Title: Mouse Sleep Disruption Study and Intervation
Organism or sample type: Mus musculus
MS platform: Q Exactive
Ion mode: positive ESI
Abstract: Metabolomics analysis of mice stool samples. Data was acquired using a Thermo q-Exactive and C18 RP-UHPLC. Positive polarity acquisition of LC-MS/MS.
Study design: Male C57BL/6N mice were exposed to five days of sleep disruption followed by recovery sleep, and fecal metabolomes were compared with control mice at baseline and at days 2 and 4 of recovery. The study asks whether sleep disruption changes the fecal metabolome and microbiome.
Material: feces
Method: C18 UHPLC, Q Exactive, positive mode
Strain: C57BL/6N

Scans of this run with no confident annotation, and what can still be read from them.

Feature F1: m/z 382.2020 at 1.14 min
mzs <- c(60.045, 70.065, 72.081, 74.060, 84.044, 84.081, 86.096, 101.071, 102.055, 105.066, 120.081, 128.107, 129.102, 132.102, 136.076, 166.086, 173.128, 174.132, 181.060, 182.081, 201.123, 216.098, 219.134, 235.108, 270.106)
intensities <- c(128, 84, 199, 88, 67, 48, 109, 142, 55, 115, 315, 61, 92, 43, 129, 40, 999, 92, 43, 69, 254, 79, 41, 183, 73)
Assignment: By mass alone: 105.066 C3H9N2O2+, 102.055 C4H8NO2+, 101.071 C4H9N2O+, 86.096 C5H12N+, 84.044 C4H6NO+, 74.060 C3H8NO+, 72.081 C4H10N+, 70.065 C4H8N+, 60.045 C2H6NO+. No formula scored well. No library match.

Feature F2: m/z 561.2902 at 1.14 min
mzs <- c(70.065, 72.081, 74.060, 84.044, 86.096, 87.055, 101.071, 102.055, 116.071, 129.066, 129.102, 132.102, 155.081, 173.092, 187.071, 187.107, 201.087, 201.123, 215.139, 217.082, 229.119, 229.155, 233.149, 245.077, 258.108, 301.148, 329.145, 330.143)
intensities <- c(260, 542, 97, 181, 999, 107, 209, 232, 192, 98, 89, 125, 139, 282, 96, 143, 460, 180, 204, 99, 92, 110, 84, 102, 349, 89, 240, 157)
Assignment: By mass alone: 173.092 C7H13N2O3+, 129.066 C5H9N2O2+, 116.071 C5H10NO2+, 102.055 C4H8NO2+, 101.071 C4H9N2O+, 87.055 C3H7N2O+, 86.096 C5H12N+, 84.044 C4H6NO+, 74.060 C3H8NO+, 72.081 C4H10N+, 70.065 C4H8N+. Possible markers: 86.096 (leucine or isoleucine immonium), 84.044 (glutamate or glutamine fragment), 70.065 (proline immonium). No formula scored well. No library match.

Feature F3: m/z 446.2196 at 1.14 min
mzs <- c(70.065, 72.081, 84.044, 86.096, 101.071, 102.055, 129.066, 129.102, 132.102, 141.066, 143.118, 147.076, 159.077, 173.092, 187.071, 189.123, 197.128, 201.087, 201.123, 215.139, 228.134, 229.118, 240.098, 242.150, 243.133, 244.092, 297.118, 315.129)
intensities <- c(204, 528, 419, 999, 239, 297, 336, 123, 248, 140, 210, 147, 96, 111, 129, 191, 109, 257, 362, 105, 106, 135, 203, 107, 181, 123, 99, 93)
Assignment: By mass alone: 173.092 C7H13N2O3+, 147.076 C5H11N2O3+, 141.066 C6H9N2O2+, 129.066 C5H9N2O2+, 102.055 C4H8NO2+, 101.071 C4H9N2O+, 86.096 C5H12N+, 84.044 C4H6NO+, 72.081 C4H10N+, 70.065 C4H8N+. Possible markers: 86.096 (leucine or isoleucine immonium), 84.044 (glutamate or glutamine fragment), 70.065 (proline immonium). No formula scored well. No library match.

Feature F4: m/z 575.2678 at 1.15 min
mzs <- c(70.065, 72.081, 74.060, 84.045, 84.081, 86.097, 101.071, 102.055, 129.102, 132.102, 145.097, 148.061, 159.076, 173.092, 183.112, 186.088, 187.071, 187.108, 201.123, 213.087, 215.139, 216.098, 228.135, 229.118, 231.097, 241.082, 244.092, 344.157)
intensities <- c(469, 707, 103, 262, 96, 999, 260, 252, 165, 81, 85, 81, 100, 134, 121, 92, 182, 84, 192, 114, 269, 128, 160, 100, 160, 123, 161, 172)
ann <- c("C4H8N+", "C4H10N+", "C3H8NO+", "C4H6NO+", "C5H10N+", "C5H12N+", "C4H9N2O+", "C4H8NO2+", NA, "C6H14NO2+", "C6H13N2O2+", NA, "C6H11N2O3+", "C7H13N2O3+", "C9H15N2O2+", "C7H12N3O3+", NA, "C8H15N2O3+", "C9H17N2O3+", NA, "C10H19N2O3+", "C8H14N3O4+", "C10H18N3O3+", "C10H17N2O4+", NA, NA, "C9H14N3O5+", "C13H22N5O6+")
Assignment: Likely formula C23H38N6O11 ([M+H]+, ion C23H39N6O11+). This scan alone may not settle the call. Confidence 0.81.

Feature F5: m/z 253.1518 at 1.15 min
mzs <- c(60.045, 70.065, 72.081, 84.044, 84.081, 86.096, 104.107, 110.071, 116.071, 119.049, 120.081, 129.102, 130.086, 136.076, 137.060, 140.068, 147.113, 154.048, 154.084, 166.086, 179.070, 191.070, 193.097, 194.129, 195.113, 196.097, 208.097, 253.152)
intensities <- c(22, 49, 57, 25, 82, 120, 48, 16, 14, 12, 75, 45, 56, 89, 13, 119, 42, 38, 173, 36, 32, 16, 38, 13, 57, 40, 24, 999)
ann <- c("C2H6NO+", "C4H8N+", "C4H10N+", "C4H6NO+", "C5H10N+", "C5H12N+", "C5H14NO+", NA, "C5H10NO2+", "C8H7O+", NA, NA, "C6H12NO2+", NA, "C8H9O2+", "C5H11NNaO2+", "C6H15N2O2+", "C5H9NNaO3+ (loss of C6H13N)", "C6H13NNaO2+ (loss of C5H9NO)", "C9H12NO2+ (loss of C2H10NNaO)", NA, NA, NA, NA, NA, NA, NA, "C11H22N2NaO3+ precursor")
Assignment: Best ion formula, uncertain: C11H22N2NaO3+. Confidence 0.53.

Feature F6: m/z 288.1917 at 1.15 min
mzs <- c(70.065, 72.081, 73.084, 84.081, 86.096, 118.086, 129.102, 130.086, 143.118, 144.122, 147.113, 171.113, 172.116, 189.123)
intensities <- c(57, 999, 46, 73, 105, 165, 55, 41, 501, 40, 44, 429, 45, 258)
ann <- c("C4H8N+", "C4H10N+", NA, "C5H10N+", "C5H12N+", "C5H12NO2+", NA, "C6H12NO2+", "C7H15N2O+", NA, "C6H15N2O2+", "C8H15N2O2+", NA, "C8H17N2O3+ (loss of C5H9NO)")
Assignment: Tentatively Val-Ala-Val, CC(NC(=O)C(N)C(C)C)C(=O)NC(C(=O)O)C(C)C or a related isomer (C13H25N3O4, [M+H]+). Likely class: Polypeptides. Confidence 0.52.
Candidates for C13H25N3O4 [M+H]+, with the chance of each: Val-Ala-Val, CC(NC(=O)C(N)C(C)C)C(=O)NC(C(=O)O)C(C)C 52%; none of these 48%

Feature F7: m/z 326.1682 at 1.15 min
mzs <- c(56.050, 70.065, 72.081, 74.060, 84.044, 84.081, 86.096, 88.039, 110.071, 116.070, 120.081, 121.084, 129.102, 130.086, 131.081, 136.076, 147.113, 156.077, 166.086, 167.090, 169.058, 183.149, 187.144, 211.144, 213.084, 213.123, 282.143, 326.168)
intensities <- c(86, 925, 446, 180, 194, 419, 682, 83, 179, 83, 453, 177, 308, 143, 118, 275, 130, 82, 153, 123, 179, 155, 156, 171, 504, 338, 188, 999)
ann <- c("C3H6N+", "C4H8N+", "C4H10N+", "C3H8NO+", "C4H6NO+", "C5H10N+", "C5H12N+", "C3H6NO2+", "C5H8N3+", "C5H10NO2+", NA, NA, NA, "C6H12NO2+", "C5H11N2O2+", NA, "C6H15N2O2+", "C6H10N3O2+", "C9H12NO2+", NA, "C5H10N2NaO3+", "C10H19N2O+", "C9H19N2O2+", "C11H19N2O2+", "C7H14N2NaO4+", "C10H17N2O3+", "C11H21N3NaO4+ (loss of C2H4O)", "C13H25N3NaO5+ precursor")
Assignment: Likely formula C13H25N3O5 ([M+Na]+, ion C13H25N3NaO5+). Confidence 0.70.

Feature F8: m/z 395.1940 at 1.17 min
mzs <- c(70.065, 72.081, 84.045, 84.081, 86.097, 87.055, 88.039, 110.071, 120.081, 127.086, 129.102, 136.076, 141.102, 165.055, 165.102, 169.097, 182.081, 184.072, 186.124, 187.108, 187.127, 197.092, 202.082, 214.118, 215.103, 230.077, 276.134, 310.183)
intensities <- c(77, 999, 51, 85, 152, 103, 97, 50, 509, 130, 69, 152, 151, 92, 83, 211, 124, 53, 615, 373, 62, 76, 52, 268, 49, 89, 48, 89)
ann <- c("C4H8N+", "C4H10N+", "C4H6NO+", "C5H10N+", "C5H12N+", "C3H7N2O+", "C3H6NO2+", "C5H8N3+", NA, "C6H11N2O+", NA, NA, "C7H13N2O+", "C9H9O3+", "C9H13N2O+", "C8H13N2O2+", "C9H12NO3+", "C7H10N3O3+", "C8H16N3O2+", "C8H15N2O3+", NA, "C9H13N2O3+", "C7H12N3O4+", "C9H16N3O3+", "C9H15N2O4+", "C8H12N3O5+", "C14H18N3O3+", NA)
Assignment: Tentatively Asn-Val-Tyr, CC(C)C(NC(=O)C(N)CC(N)=O)C(=O)NC(Cc1ccc(O)cc1)C(=O)O or a related isomer (C18H26N4O6, [M+H]+). Confidence 0.51.
Candidates for C18H26N4O6 [M+H]+, with the chance of each: Asn-Val-Tyr, CC(C)C(NC(=O)C(N)CC(N)=O)C(=O)NC(Cc1ccc(O)cc1)C(=O)O 51%; Val-Asn-Tyr, CC(C)C(N)C(=O)NC(CC(N)=O)C(=O)NC(Cc1ccc(O)cc1)C(=O)O 4%; none of these 45%

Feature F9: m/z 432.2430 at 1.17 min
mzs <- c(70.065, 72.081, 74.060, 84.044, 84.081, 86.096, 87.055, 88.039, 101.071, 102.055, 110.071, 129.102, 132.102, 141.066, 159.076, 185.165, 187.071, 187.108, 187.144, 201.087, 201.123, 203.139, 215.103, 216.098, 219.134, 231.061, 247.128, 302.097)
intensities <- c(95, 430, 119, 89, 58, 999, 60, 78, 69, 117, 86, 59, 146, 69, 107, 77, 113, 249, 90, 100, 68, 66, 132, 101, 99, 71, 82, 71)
ann <- c("C4H8N+", "C4H10N+", "C3H8NO+", "C4H6NO+", "C5H10N+", "C5H12N+", "C3H7N2O+", "C3H6NO2+", "C4H9N2O+", "C4H8NO2+", "C5H8N3+", NA, "C6H14NO2+", "C6H9N2O2+", "C6H11N2O3+", "C10H21N2O+", "C7H11N2O4+", "C8H15N2O3+", "C9H19N2O2+", "C8H13N2O4+", "C9H17N2O3+", "C9H19N2O3+", "C9H15N2O4+", "C8H14N3O4+", "C9H19N2O4+", "C8H11N2O6+", "C10H19N2O5+", "C11H16N3O7+")
Assignment: Likely formula C18H33N5O7 ([M+H]+, ion C18H34N5O7+). This scan alone may not settle the call. Confidence 0.75.

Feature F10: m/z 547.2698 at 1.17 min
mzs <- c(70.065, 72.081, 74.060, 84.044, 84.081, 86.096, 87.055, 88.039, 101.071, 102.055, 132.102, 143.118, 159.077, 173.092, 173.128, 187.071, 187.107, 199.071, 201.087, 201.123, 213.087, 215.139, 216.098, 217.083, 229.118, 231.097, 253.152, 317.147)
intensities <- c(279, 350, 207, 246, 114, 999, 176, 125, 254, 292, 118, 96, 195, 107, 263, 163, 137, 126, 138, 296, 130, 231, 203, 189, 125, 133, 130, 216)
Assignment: By mass alone: 102.055 C4H8NO2+, 101.071 C4H9N2O+, 88.039 C3H6NO2+, 87.055 C3H7N2O+, 86.096 C5H12N+, 84.081 C5H10N+, 84.044 C4H6NO+, 74.060 C3H8NO+, 72.081 C4H10N+, 70.065 C4H8N+. Possible markers: 86.096 (leucine or isoleucine immonium), 84.044 (glutamate or glutamine fragment), 70.065 (proline immonium). Tentative formulas, best first: C21H43N2O14+ (score 0.13, explains 95%). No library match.

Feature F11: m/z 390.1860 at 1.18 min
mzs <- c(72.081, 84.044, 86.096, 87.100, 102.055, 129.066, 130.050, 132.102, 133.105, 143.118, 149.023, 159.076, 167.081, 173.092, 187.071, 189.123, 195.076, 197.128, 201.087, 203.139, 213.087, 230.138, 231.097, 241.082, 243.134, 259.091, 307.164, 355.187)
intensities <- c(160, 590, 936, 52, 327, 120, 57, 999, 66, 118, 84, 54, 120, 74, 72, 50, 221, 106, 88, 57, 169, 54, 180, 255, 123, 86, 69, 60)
ann <- c("C4H10N+", "C4H6NO+", "C5H12N+", NA, "C4H8NO2+", "C5H9N2O2+", "C5H8NO3+", "C6H14NO2+", NA, "C7H15N2O+", "C8H5O3+", "C6H11N2O3+", "C8H11N2O2+", "C7H13N2O3+", "C7H11N2O4+", "C8H17N2O3+", "C9H11N2O3+", "C10H17N2O2+", "C8H13N2O4+", "C9H19N2O3+", "C9H13N2O4+", "C11H20NO4+", "C9H15N2O5+", "C10H13N2O5+", "C11H19N2O4+", "C10H15N2O6+", NA, NA)
Assignment: Tentatively Glu-Glu-Ile, CCC(C)C(NC(=O)C(CCC(=O)O)NC(=O)C(N)CCC(=O)O)C(=O)O or a related isomer (C16H27N3O8, [M+H]+). Confidence 0.51.
Candidates for C16H27N3O8 [M+H]+, with the chance of each: Glu-Glu-Ile, CCC(C)C(NC(=O)C(CCC(=O)O)NC(=O)C(N)CCC(=O)O)C(=O)O 11%; Glu-Glu-Leu, CC(C)CC(NC(=O)C(CCC(=O)O)NC(=O)C(N)CCC(=O)O)C(=O)O 8%; none of these 81%

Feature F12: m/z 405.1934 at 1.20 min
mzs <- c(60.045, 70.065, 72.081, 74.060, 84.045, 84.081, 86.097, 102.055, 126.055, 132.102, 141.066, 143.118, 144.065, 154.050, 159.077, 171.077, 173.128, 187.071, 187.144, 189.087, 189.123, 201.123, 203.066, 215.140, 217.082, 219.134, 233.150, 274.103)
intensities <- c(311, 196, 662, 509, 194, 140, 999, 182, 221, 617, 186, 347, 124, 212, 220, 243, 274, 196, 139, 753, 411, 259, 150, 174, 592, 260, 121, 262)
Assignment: By mass alone: 144.065 C6H10NO3+, 102.055 C4H8NO2+, 86.097 C5H12N+, 84.081 C5H10N+, 84.045 C4H6NO+, 74.060 C3H8NO+, 72.081 C4H10N+, 70.065 C4H8N+, 60.045 C2H6NO+. Possible markers: 86.097 (leucine or isoleucine immonium), 84.045 (glutamate or glutamine fragment), 70.065 (proline immonium). No formula scored well. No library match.

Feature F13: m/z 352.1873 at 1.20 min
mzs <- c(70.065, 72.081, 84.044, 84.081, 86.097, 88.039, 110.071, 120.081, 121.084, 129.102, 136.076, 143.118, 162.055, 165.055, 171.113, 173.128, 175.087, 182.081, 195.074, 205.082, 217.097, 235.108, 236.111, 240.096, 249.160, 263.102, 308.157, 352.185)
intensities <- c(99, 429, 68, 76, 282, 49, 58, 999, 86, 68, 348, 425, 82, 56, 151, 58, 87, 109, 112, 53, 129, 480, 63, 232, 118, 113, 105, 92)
ann <- c("C4H8N+", "C4H10N+", "C4H6NO+", "C5H10N+", "C5H12N+", "C3H6NO2+", "C5H8N3+", NA, NA, NA, NA, "C7H15N2O+", "C9H8NO2+", "C9H9O3+", "C8H15N2O2+", "C8H17N2O2+", "C10H11N2O+", "C9H12NO3+", NA, "C7H13N2O5+", "C12H13N2O2+", "C12H15N2O3+", NA, NA, "C14H21N2O2+", "C13H15N2O4+ (loss of C4H11NO)", NA, "C17H26N3O5+ precursor")
Assignment: Tentatively Ser-Val-Phe, CC(C)C(NC(=O)C(N)CO)C(=O)NC(Cc1ccccc1)C(=O)O or a related isomer (C17H25N3O5, [M+H]+). Confidence 0.51.

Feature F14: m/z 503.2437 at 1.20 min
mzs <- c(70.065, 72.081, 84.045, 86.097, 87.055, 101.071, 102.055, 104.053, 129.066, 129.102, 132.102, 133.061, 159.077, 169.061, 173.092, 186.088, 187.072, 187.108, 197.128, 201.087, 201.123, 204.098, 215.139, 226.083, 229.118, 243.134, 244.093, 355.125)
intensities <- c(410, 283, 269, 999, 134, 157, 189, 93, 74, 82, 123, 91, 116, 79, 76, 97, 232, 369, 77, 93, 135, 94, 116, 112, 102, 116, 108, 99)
ann <- c("C4H8N+", "C4H10N+", "C4H6NO+", "C5H12N+", "C3H7N2O+", "C4H9N2O+", "C4H8NO2+", NA, "C5H9N2O2+", NA, "C6H14NO2+", "C4H9N2O3+", "C6H11N2O3+", "C7H9N2O3+", "C7H13N2O3+", "C7H12N3O3+", NA, "C8H15N2O3+", "C10H17N2O2+", "C8H13N2O4+", "C9H17N2O3+", "C7H14N3O4+", "C10H19N2O3+", "C9H12N3O4+", NA, NA, "C9H14N3O5+", "C14H19N4O7+")
Assignment: Best ion formula, uncertain: C20H35N6O9+. This scan alone may not settle the call. Confidence 0.64.

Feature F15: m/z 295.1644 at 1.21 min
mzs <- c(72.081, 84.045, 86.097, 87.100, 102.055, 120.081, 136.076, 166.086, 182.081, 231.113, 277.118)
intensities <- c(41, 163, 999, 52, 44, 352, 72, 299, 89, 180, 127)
ann <- c("C4H10N+", "C4H6NO+", "C5H12N+", NA, "C4H8NO2+", NA, NA, "C9H12NO2+", "C9H12NO3+", "C13H15N2O2+ (loss of C2H8O2)", NA)
Assignment: Tentatively H-Leu-Tyr-OH, CC(C)CC(N)C(=O)NC(Cc1ccc(O)cc1)C(=O)O or a related isomer (C15H22N2O4, [M+H]+). Likely class: Carboxylic acids and derivatives. Confidence 0.55.
Candidates for C15H22N2O4 [M+H]+, with the chance of each: H-Leu-Tyr-OH, CC(C)CC(N)C(=O)NC(Cc1ccc(O)cc1)C(=O)O 55%; Ile-Tyr, CCC(C)C(N)C(=O)NC(Cc1ccc(O)cc1)C(=O)O 11%; none of these 34%
